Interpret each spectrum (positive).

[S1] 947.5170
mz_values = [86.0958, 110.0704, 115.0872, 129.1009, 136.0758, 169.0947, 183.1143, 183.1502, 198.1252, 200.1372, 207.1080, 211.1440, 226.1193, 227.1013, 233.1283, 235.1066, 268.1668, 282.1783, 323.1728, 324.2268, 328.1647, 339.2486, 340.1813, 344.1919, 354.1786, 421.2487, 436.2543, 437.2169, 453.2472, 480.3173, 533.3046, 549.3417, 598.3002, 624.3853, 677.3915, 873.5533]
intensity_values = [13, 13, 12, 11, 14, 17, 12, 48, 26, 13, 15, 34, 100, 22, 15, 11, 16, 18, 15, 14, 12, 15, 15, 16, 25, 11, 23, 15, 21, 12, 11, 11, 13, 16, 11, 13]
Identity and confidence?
By mass alone: 136.0758 C8H10NO+, 115.0872 C5H11N2O+, 110.0704 C5H8N3+, 86.0958 C5H12N+. Elutes at 5.4 min.

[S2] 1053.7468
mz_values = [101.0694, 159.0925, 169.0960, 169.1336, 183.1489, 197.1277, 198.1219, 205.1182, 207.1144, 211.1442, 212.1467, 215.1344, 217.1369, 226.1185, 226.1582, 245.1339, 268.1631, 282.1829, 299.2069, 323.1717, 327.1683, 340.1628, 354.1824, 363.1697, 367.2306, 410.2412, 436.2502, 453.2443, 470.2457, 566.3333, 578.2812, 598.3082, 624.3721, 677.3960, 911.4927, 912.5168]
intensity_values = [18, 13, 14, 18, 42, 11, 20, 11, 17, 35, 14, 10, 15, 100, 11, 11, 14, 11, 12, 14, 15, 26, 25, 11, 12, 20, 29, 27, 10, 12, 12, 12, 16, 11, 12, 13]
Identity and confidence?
By mass alone: 169.1336 C9H17N2O+. Elutes at 5.3 min.

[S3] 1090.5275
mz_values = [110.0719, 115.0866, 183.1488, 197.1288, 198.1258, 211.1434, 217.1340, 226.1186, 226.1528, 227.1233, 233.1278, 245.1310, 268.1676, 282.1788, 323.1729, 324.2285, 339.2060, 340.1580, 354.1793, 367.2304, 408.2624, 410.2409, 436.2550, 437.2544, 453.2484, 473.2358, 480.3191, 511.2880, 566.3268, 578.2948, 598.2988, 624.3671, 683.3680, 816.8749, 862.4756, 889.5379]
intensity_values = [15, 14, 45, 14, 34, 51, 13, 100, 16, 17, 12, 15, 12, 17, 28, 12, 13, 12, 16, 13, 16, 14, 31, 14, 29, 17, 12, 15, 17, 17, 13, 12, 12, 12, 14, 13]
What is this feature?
By mass alone: 115.0866 C5H11N2O+. Elutes at 5.1 min.

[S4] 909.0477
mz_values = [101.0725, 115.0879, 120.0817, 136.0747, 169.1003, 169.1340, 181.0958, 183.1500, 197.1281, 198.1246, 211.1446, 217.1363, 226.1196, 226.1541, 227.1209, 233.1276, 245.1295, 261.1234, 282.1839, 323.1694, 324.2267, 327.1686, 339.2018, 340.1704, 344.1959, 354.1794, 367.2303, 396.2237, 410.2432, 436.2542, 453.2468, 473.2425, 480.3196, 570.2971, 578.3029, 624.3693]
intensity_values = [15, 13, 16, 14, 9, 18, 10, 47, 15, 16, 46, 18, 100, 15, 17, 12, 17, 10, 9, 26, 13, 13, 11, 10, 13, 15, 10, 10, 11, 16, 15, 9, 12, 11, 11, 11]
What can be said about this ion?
By mass alone: 169.1340 C9H17N2O+, 169.1003 C13H13+. Elutes at 5.1 min.

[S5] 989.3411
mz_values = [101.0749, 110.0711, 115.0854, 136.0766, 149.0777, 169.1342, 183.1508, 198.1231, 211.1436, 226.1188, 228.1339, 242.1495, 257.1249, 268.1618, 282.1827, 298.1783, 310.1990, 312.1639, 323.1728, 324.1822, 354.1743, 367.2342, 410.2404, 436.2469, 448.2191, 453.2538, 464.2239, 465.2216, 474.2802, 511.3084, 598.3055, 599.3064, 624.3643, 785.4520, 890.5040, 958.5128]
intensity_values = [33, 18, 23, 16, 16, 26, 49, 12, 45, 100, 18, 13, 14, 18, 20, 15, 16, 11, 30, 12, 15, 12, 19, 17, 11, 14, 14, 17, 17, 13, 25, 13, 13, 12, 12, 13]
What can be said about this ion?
By mass alone: 169.1342 C9H17N2O+, 110.0711 C5H8N3+. Commonly read as 110.0711 (histidine immonium), though other structures fit. Elutes at 5.4 min.

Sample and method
Source: Homo sapiens
Instrument: maXis
Material: breast milk
Method: positive ESI, C18 RP-UPLC, maXis Impact, 10 uL injection
Extract: methanol-water (4:1)
Clinical group: healthy
MassIVE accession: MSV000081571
